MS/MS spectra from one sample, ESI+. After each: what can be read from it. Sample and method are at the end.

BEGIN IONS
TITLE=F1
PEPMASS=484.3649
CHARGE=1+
95.086 9 C7H11+
109.101 8 C8H13+
126.022 8
128.017 12
133.101 8 C10H13+
135.116 7 C10H15+
159.117 12 C12H15+
161.133 9 C12H17+
175.148 7 C13H19+
201.164 7 C15H21+
395.294 17 C27H39O2+ loss of H11NO4
413.305 90 C27H41O3+ loss of H9NO3
431.316 87 C27H43O4+ loss of 2 H2O + NH3
466.285 100
END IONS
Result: Composition C27H50NO6+; not identified further. Likely class: Steroids and steroid derivatives. A better scan would help confirm this. Retention time: 14.1 min. Collision energy 30.

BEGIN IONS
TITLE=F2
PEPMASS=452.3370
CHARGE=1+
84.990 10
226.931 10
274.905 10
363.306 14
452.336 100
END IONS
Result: Composition C26H46NO5+; not identified further. A better scan would help confirm this. Retention time: 14.2 min. Collision energy 30.

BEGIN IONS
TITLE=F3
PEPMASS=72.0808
55.018 3
55.055 15 C4H7+ loss of NH3
57.057 4
60.958 2
66.019 1
66.289 2
70.345 1
72.081 100 C4H10N+ (precursor)
END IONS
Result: Composition C4H10N+; not identified further. Retention time: 14.2 min. Collision energy 30.

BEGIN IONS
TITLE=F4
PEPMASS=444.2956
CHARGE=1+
67.054 4
81.071 7 C6H9+
84.045 39 C4H6NO+
85.102 3
95.086 7 C7H11+
102.055 16 C4H8NO2+
113.097 4 C7H13O+
130.050 100 C5H8NO3+
148.061 86 C5H10NO4+
279.232 47 C18H31O2+ loss of C5H11NO5
297.242 8 C18H33O3+ loss of C5H9NO4
368.196 4
381.174 3
444.296 9 C23H42NO7+ (precursor)
END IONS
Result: Tentatively 2-(17-carboxyheptadecanoylamino)pentanedioic acid, O=C(O)CCCCCCCCCCCCCCCCC(=O)NC(CCC(=O)O)C(=O)O or a related isomer (C23H41NO7, [M+H]+). Likely class: Carboxylic acids and derivatives. Retention time: 14.2 min. Collision energy 30.
Candidates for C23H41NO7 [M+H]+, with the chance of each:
2-(17-carboxyheptadecanoylamino)pentanedioic acid, O=C(O)CCCCCCCCCCCCCCCCC(=O)NC(CCC(=O)O)C(=O)O: 0.17
O=C(O)CCC(NC(=O)CCCCCCCC1OC1CCCCCCCCO)C(=O)O (in silico): 0.05
CCCCCCC(O)CC1OC1CCCCCCCC(=O)NC(CCC(=O)O)C(=O)O (in silico): 0.04
none of these: 0.74

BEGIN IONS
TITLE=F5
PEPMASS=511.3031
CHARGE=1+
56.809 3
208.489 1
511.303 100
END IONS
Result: Tentative composition C29H44NaO6+. A better scan would help confirm this. Retention time: 13.9 min. Collision energy 30.

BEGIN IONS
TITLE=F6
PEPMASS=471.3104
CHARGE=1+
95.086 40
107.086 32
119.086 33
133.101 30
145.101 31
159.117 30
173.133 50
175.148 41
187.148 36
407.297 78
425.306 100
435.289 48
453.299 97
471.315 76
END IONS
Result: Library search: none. No formula scored well. Losses from the precursor: 2 H2O to 435.289, CH2O2 to 425.306. By mass alone: 159.117 C12H15+, 145.101 C11H13+, 133.101 C10H13+, 119.086 C9H11+, 107.086 C8H11+, 95.086 C7H11+. Retention time: 14.1 min. Collision energy 30.

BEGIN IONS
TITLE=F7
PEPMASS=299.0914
239.071 1 C15H11O3+ loss of C2H4O2
243.101 2 C15H15O3+ loss of C2O2
256.073 1
284.068 9 C16H12O5+•
299.091 100 C17H15O5+ (precursor)
END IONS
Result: [M+H]+ of C17H14O5; probably Afrormosin, COc1ccc(-c2coc3cc(O)c(OC)cc3c2=O)cc1 or a near isomer. Likely class: Isoflavonoids. Retention time: 14.1 min. Collision energy 30.
Candidates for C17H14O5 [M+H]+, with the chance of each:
Retusin 7-methyl ether, COc1ccc(-c2coc3c(O)c(OC)ccc3c2=O)cc1: 0.12
Afrormosin, COc1ccc(-c2coc3cc(O)c(OC)cc3c2=O)cc1: 0.10
8-O-methylretusin, COc1ccc(-c2coc3c(OC)c(O)ccc3c2=O)cc1: 0.07
Alfalone, COc1ccc(-c2coc3cc(OC)c(O)cc3c2=O)cc1: 0.07
none of these: 0.64

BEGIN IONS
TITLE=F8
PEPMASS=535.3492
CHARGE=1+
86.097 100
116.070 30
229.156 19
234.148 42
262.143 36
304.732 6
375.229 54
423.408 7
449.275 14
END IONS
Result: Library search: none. Tentative formulas, best first: C28H47N4O6+ 0.31. By mass alone: 116.070 C5H10NO2+, 86.097 C5H12N+. Commonly read as 86.097 (leucine or isoleucine immonium), though other structures fit. Retention time: 14.1 min. Collision energy 30.

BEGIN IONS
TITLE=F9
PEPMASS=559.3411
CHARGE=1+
55.055 5 C4H7+
81.070 5 C6H9+
83.086 10 C6H11+
126.022 12 C2H8NO3S+
197.133 5 C15H17+
234.081 12
253.195 59 C19H25+
254.203 6
271.206 16 C19H27O+
307.243 11 C23H31+
363.268 11
488.283 100 C28H42NO4S+ loss of H9NO3
506.293 61 C28H44NO5S+ loss of 2 H2O + NH3
524.305 16 C28H46NO6S+ loss of H2O + NH3
END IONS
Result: Tentative composition C28H51N2O7S+. Retention time: 14.0 min. Collision energy 30.

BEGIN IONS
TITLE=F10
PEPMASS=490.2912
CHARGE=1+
60.932 6
76.096 6
86.097 100 C5H12N+
116.070 26 C5H10NO2+
134.147 7
196.820 6
209.034 9
209.052 10
229.155 13 C11H21N2O3+
234.149 28 C14H20NO2+
262.143 25 C15H20NO3+
375.227 7 C21H31N2O4+ loss of C5H9NO2
END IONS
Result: Ion C26H40N3O6+, likely [M+H]+ of C26H39N3O6; structure open. Likely class: Carboxylic acids and derivatives. Retention time: 14.1 min. Collision energy 30.

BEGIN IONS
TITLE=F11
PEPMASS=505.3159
95.086 23 C7H11+
107.086 33 C8H11+
161.133 26 C12H17+
173.133 36 C13H17+
175.148 23 C13H19+
187.148 25 C14H19+
191.143 23 C13H19O+
299.202 22
421.276 23
423.293 48
451.286 59 C29H39O4+ loss of 3 H2O
469.296 100 C29H41O5+ loss of 2 H2O
487.304 82
505.314 55 C29H45O7+ (precursor)
END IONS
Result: Tentative composition C29H45O7+. Retention time: 14.0 min. Collision energy 30.

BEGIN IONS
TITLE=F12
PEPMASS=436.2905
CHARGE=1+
67.054 21 C5H7+
81.070 37 C6H9+
89.879 19
95.086 21 C7H11+
239.164 100 C14H23O3+ loss of C7H19NO5
272.000 20
383.243 61 C21H35O6+ loss of 2 H2O + NH3
END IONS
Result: Ion C21H42NO8+, likely [M+NH4]+ of C21H38O8; structure open. A better scan would help confirm this. Retention time: 13.9 min. Collision energy 30.

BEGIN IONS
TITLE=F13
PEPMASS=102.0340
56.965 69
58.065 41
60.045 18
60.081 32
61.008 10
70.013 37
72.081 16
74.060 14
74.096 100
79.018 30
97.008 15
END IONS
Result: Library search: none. No formula scored well. The spectrum may be mixed. Retention time: 14.0 min. Collision energy 30.

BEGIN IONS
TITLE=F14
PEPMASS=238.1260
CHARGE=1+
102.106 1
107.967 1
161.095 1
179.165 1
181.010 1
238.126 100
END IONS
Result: Tentative composition C13H20NOS+. A better scan would help confirm this. Retention time: 14.2 min. Collision energy 30.

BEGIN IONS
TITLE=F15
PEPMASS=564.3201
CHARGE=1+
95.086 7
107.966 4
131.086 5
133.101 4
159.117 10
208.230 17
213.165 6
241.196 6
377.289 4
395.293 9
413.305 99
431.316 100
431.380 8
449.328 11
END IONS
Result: Ion C27H50NO9S+, likely [M+NH4]+ of C27H46O9S; structure open. Retention time: 13.9 min. Collision energy 30.

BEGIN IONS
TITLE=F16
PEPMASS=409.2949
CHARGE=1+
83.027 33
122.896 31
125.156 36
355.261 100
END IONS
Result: Ion C24H41O5+, likely [M+H]+ of C24H40O5; structure open. Retention time: 14.0 min. Collision energy 30.

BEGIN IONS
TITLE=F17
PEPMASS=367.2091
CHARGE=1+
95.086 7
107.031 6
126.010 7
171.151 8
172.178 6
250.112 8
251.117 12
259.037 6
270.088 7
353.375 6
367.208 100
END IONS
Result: Composition C18H32NaO6+; not identified further. Another ion of the same compound would help confirm this. Retention time: 13.9 min. Collision energy 30.

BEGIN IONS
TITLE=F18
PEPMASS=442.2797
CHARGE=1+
79.055 4 C6H7+
81.071 5 C6H9+
84.045 36 C4H6NO+
93.070 5 C7H9+
95.086 6 C7H11+
102.055 17 C4H8NO2+
107.086 4 C8H11+
121.101 5 C9H13+
130.050 100 C5H8NO3+
135.117 4
148.061 55 C5H10NO4+
259.206 4
277.216 27 C18H29O2+ loss of C5H11NO5
442.273 7
END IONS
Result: Ion C23H40NO7+, likely [M+H]+ of C23H39NO7; structure open. Likely class: Carboxylic acids and derivatives. Retention time: 13.9 min. Collision energy 30.

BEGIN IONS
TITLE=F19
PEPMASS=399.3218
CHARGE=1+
57.070 21 C4H9+
70.065 46 C4H8N+
71.086 49 C5H11+
85.102 23 C6H13+
101.060 37 C5H9O2+
111.044 34 C6H7O2+
129.055 42 C6H9O3+
195.099 59
255.197 27 C15H27O3+ loss of C7H16N2O
301.215 21
319.225 21
335.220 24
363.301 96 C22H39N2O2+ loss of 2 H2O
381.312 100 C22H41N2O3+ loss of H2O
END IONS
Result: Ion C22H43N2O4+, likely [M+H]+ of C22H42N2O4; structure open. The spectrum may be mixed. Retention time: 14.2 min. Collision energy 30.

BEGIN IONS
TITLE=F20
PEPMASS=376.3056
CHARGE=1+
51.062 14
79.055 16 C6H7+
81.071 15 C6H9+
101.061 13 C5H9O2+
130.050 21 C5H8NO3+
161.133 16 C12H17+
166.860 13
340.264 21
341.196 18
358.211 12
358.230 14
358.272 100
END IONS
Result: Tentative composition C20H42NO5+. Retention time: 14.0 min. Collision energy 30.
Candidates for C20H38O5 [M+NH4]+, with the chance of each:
13,14-dihydro Prostaglandin F1-alpha, CCCCCC(O)CCC1C(O)CC(O)C1CCCCCCC(=O)O: 0.10
none of these: 0.90

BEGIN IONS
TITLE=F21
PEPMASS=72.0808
54.688 2
55.018 3
55.055 15 C4H7+ loss of NH3
57.058 4
66.195 2
72.081 100 C4H10N+ (precursor)
END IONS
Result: Composition C4H10N+; not identified further. Retention time: 14.1 min. Collision energy 30.

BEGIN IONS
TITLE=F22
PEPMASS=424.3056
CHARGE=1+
209.133 5 C16H17+
225.164 4 C17H21+ loss of C7H21NO5
227.143 5 C16H19O+ loss of C8H23NO4
235.148 9
245.154 10
253.159 9
271.169 17
285.185 4
297.185 6
317.227 13
335.237 35 C24H31O+ loss of H11NO4
353.247 100 C24H33O2+ loss of H9NO3
371.258 41 C24H35O3+ loss of 2 H2O + NH3
389.269 39 C24H37O4+ loss of H2O + NH3
END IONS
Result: [M+NH4]+ of C24H38O5; best candidate, uncertain: 7-Ketodeoxycholic acid, CC(CCC(=O)O)C1CCC2C3C(=O)CC4CC(O)CCC4(C)C3CC(O)C12C. Likely class: Steroids and steroid derivatives. Retention time: 14.2 min. Collision energy 30.
Candidates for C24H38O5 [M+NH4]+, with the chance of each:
7-Ketodeoxycholic acid, CC(CCC(=O)O)C1CCC2C3C(=O)CC4CC(O)CCC4(C)C3CC(O)C12C: 0.66
none of these: 0.34

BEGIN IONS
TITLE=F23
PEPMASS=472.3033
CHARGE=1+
431.277 100 C24H40NaO5+ loss of C2H3N
472.310 3
END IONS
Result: Tentative composition C26H43NNaO5+. Likely class: Steroids and steroid derivatives. Retention time: 13.9 min. Collision energy 30.
Candidates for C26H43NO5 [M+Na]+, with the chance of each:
glycodeoxycholic acid, CC(CCC(=O)NCC(=O)O)C1CCC2C3CCC4CC(O)CCC4(C)C3CC(O)C12C: 0.11
none of these: 0.89

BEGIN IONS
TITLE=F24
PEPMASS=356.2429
62.060 4
81.070 4
107.085 2
107.967 4
133.101 2
137.060 6 C8H9O2+
159.117 4
160.121 3
162.136 2
164.107 2
256.216 2
277.180 9 C17H25O3+ loss of C2H9NO2
320.222 100 C19H30NO3+ loss of 2 H2O
338.231 80
END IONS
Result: Tentative composition C19H34NO5+. Retention time: 14.1 min. Collision energy 30.

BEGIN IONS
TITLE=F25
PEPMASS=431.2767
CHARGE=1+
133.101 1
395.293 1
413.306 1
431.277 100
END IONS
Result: Composition C24H40NaO5+; not identified further. Another ion of the same compound would help confirm this. Retention time: 13.9 min. Collision energy 30.

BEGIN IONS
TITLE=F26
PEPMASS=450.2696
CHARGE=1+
51.031 15
93.063 17
97.101 30 C7H13+
125.096 30 C8H13O+
189.113 18 C9H17O4+
227.128 83 C12H19O4+
245.139 35 C12H21O5+
296.106 16
415.232 100 C21H35O8+ loss of H2O + NH3
END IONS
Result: Tentative composition C21H40NO9+. Retention time: 14.1 min. Collision energy 30.

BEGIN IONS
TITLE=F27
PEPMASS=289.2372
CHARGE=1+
67.054 32 C5H7+
69.070 66 C5H9+
81.071 50 C6H9+
83.086 46 C6H11+
95.086 49 C7H11+ loss of C9H22O4
97.102 72 C7H13+ loss of C9H20O4
109.101 42 C8H13+ loss of C8H20O4
121.101 33 C9H13+ loss of C7H20O4
135.118 36 C10H15+ loss of C6H18O4
210.048 31
217.195 83 C16H25+ loss of H8O4
226.181 55
235.206 100 C16H27O+ loss of 3 H2O
253.216 93 C16H29O2+ loss of 2 H2O
END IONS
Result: Ion C16H33O4+, likely [M+H]+ of C16H32O4; structure open. Likely class: Fatty Acyls. Retention time: 14.0 min. Collision energy 30.
Candidates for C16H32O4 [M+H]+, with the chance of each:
10,16-dihydroxyhexadecanoic acid, O=C(O)CCCCCCCCC(O)CCCCCCO: 0.13
9,16-dihydroxy-palmitic acid, O=C(O)CCCCCCCC(O)CCCCCCCO: 0.05
11,16-dihydroxyhexadecanoic acid, O=C(O)CCCCCCCCCC(O)CCCCCO: 0.03
none of these: 0.79

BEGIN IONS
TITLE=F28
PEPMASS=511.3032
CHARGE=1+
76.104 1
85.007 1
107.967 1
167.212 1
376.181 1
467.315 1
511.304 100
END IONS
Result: Tentative composition C29H44NaO6+. Retention time: 14.0 min. Collision energy 30.

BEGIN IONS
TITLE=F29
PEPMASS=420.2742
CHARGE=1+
83.086 8 C6H11+
124.039 60 C6H6NO2+
176.094 7
216.927 8
249.833 7
420.274 100 C24H38NO5+ (precursor)
END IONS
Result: Tentative composition C24H38NO5+. Retention time: 13.8 min. Collision energy 30.

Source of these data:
Acquired on: Thermo Q Exactive Orbitrap
Sample: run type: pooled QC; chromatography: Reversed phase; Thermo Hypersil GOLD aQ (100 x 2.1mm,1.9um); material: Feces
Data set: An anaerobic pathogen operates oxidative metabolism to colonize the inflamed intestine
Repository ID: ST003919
